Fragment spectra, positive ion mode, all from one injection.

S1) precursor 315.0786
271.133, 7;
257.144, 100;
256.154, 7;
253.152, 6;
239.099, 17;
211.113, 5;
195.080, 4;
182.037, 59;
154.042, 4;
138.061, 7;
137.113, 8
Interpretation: Ion formula probably C10H16N2NaO8+. This scan alone may not settle the call. Much of the strong signal is not assigned to this ion. tR 2.0 min.

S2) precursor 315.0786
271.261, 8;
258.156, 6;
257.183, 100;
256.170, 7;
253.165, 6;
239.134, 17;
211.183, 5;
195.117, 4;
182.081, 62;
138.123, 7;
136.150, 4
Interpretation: Composition C10H16N2NaO8+; not identified further. This scan alone may not settle the call. Much of the strong signal is not assigned to this ion. tR 2.0 min.

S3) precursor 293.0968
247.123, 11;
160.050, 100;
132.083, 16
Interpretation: Composition C10H17N2O8+; not identified further. This scan alone may not settle the call. Much of the strong signal is not assigned to this ion. tR 2.0 min.

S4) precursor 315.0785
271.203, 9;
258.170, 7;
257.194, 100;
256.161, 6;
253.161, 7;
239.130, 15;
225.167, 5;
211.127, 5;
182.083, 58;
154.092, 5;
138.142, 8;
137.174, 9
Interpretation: Ion formula probably C10H16N2NaO8+. This scan alone may not settle the call. Much of the strong signal is not assigned to this ion. tR 2.0 min.

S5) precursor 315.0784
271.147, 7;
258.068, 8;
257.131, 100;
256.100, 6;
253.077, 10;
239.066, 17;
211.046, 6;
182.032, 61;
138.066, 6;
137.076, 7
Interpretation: Ion formula probably C10H16N2NaO8+. This scan alone may not settle the call. Much of the strong signal is not assigned to this ion. tR 2.0 min.

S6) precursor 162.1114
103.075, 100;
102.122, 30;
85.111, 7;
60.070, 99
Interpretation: Ion formula probably C7H16NO3+. Much of the strong signal is not assigned to this ion. tR 2.0 min.

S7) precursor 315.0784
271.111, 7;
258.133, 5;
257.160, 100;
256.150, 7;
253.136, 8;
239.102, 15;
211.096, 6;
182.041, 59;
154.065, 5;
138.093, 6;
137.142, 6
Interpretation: Ion formula probably C10H16N2NaO8+. This scan alone may not settle the call. Much of the strong signal is not assigned to this ion. tR 2.0 min.

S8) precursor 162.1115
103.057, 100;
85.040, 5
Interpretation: Ion formula probably C7H16NO3+. This scan alone may not settle the call. Much of the strong signal is not assigned to this ion. tR 2.0 min.

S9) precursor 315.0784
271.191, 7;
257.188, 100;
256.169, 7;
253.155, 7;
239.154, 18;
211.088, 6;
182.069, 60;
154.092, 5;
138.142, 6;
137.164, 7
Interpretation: Ion formula probably C10H16N2NaO8+. This scan alone may not settle the call. Much of the strong signal is not assigned to this ion. tR 2.1 min.

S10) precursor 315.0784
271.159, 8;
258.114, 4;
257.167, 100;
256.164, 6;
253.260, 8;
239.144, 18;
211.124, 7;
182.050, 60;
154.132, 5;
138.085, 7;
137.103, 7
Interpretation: Ion formula probably C10H16N2NaO8+. This scan alone may not settle the call. Much of the strong signal is not assigned to this ion. tR 2.1 min.

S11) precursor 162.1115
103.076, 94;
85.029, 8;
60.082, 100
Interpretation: Ion formula probably C7H16NO3+. This scan alone may not settle the call. Much of the strong signal is not assigned to this ion. tR 2.1 min.

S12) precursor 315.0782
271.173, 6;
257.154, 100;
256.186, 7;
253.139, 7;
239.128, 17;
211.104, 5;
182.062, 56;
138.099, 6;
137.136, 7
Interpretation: Ion formula probably C10H16N2NaO8+. This scan alone may not settle the call. Much of the strong signal is not assigned to this ion. tR 2.1 min.

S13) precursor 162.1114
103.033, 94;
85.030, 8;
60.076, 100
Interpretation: Ion formula probably C7H16NO3+. This scan alone may not settle the call. Much of the strong signal is not assigned to this ion. tR 2.1 min.

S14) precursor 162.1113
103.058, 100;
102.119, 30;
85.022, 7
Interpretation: Ion formula probably C7H16NO3+. This scan alone may not settle the call. Much of the strong signal is not assigned to this ion. tR 2.1 min.

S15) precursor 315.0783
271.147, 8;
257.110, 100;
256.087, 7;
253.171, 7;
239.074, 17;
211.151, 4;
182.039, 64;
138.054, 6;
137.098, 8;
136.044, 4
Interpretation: Ion formula probably C10H16N2NaO8+. Much of the strong signal is not assigned to this ion. tR 2.1 min.

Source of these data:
Organism or sample type: Homo sapiens
MS platform: LTQ Orbitrap Velos (Thermo Scientific)
Material: maternal plasma
Dataset: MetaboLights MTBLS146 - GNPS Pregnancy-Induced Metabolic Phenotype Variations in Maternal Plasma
Tags: Homo sapiens
